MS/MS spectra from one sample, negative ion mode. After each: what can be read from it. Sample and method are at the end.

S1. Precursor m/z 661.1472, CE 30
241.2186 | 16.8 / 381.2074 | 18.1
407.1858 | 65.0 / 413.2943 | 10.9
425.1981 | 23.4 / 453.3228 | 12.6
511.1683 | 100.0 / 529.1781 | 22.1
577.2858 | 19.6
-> Candidate ion formulas, none certain: C27H35O15P2- 0.72. Assuming C27H35O15P2-: fragment formulas: 529.1781 C24H35O9P2-, 425.1981 C25H29O6-, 381.2074 C24H29O4-, 241.2186 C15H29O2-. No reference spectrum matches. The spectrum may be mixed. Eluted at 394 s.

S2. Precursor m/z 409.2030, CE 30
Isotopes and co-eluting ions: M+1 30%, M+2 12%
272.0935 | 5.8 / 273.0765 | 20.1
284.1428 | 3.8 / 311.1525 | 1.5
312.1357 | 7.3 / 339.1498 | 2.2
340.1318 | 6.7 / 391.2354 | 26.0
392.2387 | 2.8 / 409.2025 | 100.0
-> Tentative composition C25H29O5-. Possibly formed in the source. Eluted at 394 s.

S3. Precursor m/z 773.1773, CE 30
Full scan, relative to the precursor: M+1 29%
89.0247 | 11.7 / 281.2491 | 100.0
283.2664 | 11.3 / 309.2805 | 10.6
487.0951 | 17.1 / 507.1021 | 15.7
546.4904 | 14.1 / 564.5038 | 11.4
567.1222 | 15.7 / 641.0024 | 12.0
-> Formula: undetermined. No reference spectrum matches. Eluted at 394 s.

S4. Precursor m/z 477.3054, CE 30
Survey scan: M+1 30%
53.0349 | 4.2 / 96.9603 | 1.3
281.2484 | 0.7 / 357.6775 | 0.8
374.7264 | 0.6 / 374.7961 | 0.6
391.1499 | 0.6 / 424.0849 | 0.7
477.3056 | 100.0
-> Tentative composition C28H45O4S-. This scan alone may not settle the call. Eluted at 394 s.

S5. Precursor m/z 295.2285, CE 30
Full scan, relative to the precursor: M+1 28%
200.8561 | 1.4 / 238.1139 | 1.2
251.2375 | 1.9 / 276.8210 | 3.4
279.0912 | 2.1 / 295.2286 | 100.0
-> Tentative composition C18H31O3-. Eluted at 395 s.

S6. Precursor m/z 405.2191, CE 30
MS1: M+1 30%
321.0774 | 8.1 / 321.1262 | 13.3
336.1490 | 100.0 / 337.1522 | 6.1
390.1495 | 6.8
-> C25H29N2O3-; most likely C25H30N2O3 as [M-H]-. No structure assigned. Eluted at 396 s.
Fragment ions: 336.1490 = C20H20N2O3-•; 321.1262 = C19H17N2O3- (C6H12 lost)

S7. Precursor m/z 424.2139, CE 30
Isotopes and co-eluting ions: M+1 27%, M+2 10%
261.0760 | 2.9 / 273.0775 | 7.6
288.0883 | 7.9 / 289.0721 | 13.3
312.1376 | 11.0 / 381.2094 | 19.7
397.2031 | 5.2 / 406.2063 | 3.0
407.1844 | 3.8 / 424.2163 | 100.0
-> Tentative composition C25H30NO5-. Eluted at 396 s.
Fragment ions: 424.2163 = C25H30NO5- precursor; 397.2031 = C24H29O5- (HCN lost); 381.2094 = C24H29O4- (HNCO lost); 312.1376 = C19H20O4-•; 288.0883 = C15H14NO5-; 273.0775 = C15H13O5-

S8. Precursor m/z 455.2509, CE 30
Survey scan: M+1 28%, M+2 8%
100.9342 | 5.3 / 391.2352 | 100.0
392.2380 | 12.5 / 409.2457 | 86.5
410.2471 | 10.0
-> Losses from the precursor: CH2O2 to 409.2457, CH2O2 + H2O to 391.2352. Candidate ion formulas, none certain: C20H39O11- 0.86. Assuming C20H39O11-: peaks explained: 409.2457 C19H37O9-, 391.2352 C19H35O8-. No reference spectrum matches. Eluted at 396 s.

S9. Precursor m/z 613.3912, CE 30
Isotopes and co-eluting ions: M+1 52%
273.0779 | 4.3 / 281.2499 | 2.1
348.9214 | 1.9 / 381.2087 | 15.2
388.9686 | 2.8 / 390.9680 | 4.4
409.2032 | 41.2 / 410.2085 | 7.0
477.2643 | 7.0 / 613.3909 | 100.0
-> Tentative composition C40H53O5-. Eluted at 396 s.
Fragment ions: 613.3909 = C40H53O5- precursor; 477.2643 = C30H37O5-; 409.2032 = C25H29O5-; 381.2087 = C24H29O4-; 281.2499 = C18H33O2-; 273.0779 = C15H13O5-

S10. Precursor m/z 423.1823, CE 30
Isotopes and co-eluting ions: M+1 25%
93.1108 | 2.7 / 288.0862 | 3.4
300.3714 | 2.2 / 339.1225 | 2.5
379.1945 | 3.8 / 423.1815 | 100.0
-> Tentative composition C25H27O6-. Eluted at 397 s.

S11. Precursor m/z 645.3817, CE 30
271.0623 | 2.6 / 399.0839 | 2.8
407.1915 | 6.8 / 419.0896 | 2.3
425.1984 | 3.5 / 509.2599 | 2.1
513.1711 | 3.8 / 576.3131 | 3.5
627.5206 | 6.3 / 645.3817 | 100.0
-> Tentative composition C40H53O7-. Another ion of the same compound would help confirm this. The spectrum may be mixed. Eluted at 397 s.

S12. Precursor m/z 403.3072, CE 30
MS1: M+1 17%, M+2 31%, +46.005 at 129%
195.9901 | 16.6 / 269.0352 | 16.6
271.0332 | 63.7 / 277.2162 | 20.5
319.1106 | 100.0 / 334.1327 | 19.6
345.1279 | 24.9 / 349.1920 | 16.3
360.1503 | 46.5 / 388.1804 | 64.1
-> Tentative composition C22H43O6-. Eluted at 397 s.

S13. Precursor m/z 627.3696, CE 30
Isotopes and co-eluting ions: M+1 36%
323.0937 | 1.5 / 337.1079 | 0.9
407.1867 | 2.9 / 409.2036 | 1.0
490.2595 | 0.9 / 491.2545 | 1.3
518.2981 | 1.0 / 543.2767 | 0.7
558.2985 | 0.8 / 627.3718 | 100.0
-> C40H51O6-; most likely C40H52O6 as [M-H]-. No structure assigned. Eluted at 398 s.
Fragment ions: 627.3718 = C40H51O6- precursor; 558.2985 = C35H42O6-•; 543.2767 = C34H39O6- (C6H12 lost); 409.2036 = C25H29O5-; 407.1867 = C25H27O5-; 337.1079 = C20H17O5-; 323.0937 = C19H15O5-

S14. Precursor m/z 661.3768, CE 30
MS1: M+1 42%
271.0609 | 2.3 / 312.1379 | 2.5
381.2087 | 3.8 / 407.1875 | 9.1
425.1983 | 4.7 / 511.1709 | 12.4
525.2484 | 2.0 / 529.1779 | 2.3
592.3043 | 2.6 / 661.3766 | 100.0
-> Tentative composition C40H53O8-. Eluted at 398 s.
Fragment ions: 661.3766 = C40H53O8- precursor; 592.3043 = C35H44O8-•; 425.1983 = C25H29O6-; 407.1875 = C25H27O5-; 381.2087 = C24H29O4-; 312.1379 = C19H20O4-•; 271.0609 = C15H11O5-

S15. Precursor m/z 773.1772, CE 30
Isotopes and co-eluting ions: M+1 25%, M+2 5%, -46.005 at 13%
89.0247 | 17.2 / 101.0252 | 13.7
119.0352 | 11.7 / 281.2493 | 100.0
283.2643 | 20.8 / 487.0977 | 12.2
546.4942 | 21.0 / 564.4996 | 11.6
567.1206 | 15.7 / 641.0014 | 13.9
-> Formula: undetermined. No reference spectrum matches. Eluted at 399 s.

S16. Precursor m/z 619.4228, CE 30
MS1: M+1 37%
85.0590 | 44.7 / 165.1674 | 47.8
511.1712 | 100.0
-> Tentative composition C36H59O8-. Eluted at 399 s.

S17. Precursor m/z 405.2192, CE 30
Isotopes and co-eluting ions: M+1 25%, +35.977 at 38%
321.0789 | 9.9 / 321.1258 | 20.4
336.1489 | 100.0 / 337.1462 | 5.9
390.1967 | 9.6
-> C25H29N2O3-; most likely C25H30N2O3 as [M-H]-. No structure assigned. Eluted at 400 s.
Fragment ions: 336.1489 = C20H20N2O3-•; 321.1258 = C19H17N2O3- (C6H12 lost)

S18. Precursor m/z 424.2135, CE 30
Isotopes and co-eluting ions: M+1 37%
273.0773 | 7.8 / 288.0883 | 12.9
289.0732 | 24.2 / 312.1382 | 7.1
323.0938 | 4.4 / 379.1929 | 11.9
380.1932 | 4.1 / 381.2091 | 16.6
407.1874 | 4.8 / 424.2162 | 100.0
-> Tentative composition C25H30NO5-. Eluted at 400 s.
Fragment ions: 424.2162 = C25H30NO5- precursor; 407.1874 = C25H27O5- (NH3 lost); 381.2091 = C24H29O4- (HNCO lost); 379.1929 = C24H27O4- (CH3NO lost); 323.0938 = C19H15O5-; 312.1382 = C19H20O4-•; 288.0883 = C15H14NO5-; 273.0773 = C15H13O5-

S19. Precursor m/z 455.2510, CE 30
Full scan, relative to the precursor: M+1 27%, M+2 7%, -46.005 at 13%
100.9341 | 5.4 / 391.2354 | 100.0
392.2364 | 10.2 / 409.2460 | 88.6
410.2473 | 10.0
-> Losses from the precursor: CH2O2 to 409.2460, CH2O2 + H2O to 391.2354. Candidate ion formulas, none certain: C20H39O11- 0.88. Assuming C20H39O11-: fragments: 409.2460 C19H37O9-, 391.2354 C19H35O8-. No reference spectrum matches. Eluted at 400 s.

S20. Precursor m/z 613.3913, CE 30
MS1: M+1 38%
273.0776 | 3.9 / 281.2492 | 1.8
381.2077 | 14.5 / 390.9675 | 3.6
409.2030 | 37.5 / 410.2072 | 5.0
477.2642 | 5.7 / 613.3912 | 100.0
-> Tentative composition C40H53O5-. Eluted at 401 s.
Fragment ions: 613.3912 = C40H53O5- precursor; 477.2642 = C30H37O5-; 409.2030 = C25H29O5-; 381.2077 = C24H29O4-; 281.2492 = C18H33O2-; 273.0776 = C15H13O5-

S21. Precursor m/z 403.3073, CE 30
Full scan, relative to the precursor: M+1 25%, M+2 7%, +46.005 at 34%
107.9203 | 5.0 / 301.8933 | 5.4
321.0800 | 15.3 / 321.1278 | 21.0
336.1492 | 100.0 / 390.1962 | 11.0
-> Tentative composition C22H43O6-. Some main peaks are unassigned, so the spectrum may be mixed. Eluted at 401 s.

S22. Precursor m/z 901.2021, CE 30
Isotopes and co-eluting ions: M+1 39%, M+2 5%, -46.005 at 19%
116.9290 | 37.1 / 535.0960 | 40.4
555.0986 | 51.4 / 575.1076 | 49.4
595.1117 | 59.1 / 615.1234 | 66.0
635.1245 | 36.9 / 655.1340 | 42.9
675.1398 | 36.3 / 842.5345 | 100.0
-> Formula: undetermined. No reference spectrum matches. Eluted at 402 s.

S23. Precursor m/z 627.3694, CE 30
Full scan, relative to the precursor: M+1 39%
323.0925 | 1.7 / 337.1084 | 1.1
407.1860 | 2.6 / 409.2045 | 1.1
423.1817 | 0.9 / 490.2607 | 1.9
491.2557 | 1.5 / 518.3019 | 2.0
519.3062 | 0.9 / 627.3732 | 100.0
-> C40H51O6-; most likely C40H52O6 as [M-H]-. No structure assigned. Eluted at 402 s.
Fragment ions: 627.3732 = C40H51O6- precursor; 423.1817 = C25H27O6-; 409.2045 = C25H29O5-; 407.1860 = C25H27O5-; 337.1084 = C20H17O5-; 323.0925 = C19H15O5-

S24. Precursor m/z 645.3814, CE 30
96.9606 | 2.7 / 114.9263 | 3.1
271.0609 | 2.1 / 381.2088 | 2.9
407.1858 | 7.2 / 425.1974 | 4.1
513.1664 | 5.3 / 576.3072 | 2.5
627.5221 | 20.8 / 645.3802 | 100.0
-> Tentative composition C40H53O7-. Another ion of the same compound would help confirm this. The spectrum may be mixed. Eluted at 402 s.

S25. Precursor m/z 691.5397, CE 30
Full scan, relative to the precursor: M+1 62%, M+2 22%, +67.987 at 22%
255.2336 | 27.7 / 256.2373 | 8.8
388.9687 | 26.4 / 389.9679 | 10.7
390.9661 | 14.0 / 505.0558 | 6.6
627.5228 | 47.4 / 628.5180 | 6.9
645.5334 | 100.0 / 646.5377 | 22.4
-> Likely inorganic or metal-containing ion. Eluted at 402 s.

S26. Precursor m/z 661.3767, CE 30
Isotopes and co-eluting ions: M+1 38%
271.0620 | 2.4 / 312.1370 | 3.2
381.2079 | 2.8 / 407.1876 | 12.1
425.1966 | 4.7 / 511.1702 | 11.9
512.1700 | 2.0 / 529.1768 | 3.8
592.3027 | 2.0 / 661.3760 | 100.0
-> Tentative composition C40H53O8-. Eluted at 402 s.
Fragment ions: 661.3760 = C40H53O8- precursor; 425.1966 = C25H29O6-; 407.1876 = C25H27O5-; 381.2079 = C24H29O4-; 312.1370 = C19H20O4-•; 271.0620 = C15H11O5-

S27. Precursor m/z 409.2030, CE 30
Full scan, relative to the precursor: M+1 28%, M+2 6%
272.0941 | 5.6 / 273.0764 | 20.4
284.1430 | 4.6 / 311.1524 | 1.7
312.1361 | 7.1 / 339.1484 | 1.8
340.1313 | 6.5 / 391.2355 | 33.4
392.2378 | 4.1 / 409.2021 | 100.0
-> Tentative composition C25H29O5-. Eluted at 403 s.

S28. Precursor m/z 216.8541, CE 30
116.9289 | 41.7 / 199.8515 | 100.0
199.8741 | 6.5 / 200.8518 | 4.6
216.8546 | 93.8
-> Likely inorganic or metal-containing ion. Eluted at 403 s.

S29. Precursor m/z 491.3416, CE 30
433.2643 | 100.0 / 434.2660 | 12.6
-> Candidate ion formulas, none certain: C26H51O6S- 0.09. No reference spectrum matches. The spectrum may be mixed. Eluted at 404 s.

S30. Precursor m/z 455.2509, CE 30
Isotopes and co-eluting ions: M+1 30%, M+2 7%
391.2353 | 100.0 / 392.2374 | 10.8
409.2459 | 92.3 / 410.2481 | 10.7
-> Losses from the precursor: CH2O2 to 409.2459, CH2O2 + H2O to 391.2353. Candidate ion formulas, none certain: C20H39O11- 0.90. Assuming C20H39O11-: main product ions: 409.2459 C19H37O9-, 391.2353 C19H35O8-. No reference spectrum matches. Eluted at 405 s.

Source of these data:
Mass spectrometer: Thermo Orbitrap Exploris 120
Run details: method: negative ion mode; material: sterilized milk culture; strain: isolate CR2; group: thermophile; treatment: thermophilic isolate inoculated, 55 C for 48 hours; chromatography: Reversed phase; ACQUITY UPLC HSS T3 (150 x 2.1mm,1.8um)
Title: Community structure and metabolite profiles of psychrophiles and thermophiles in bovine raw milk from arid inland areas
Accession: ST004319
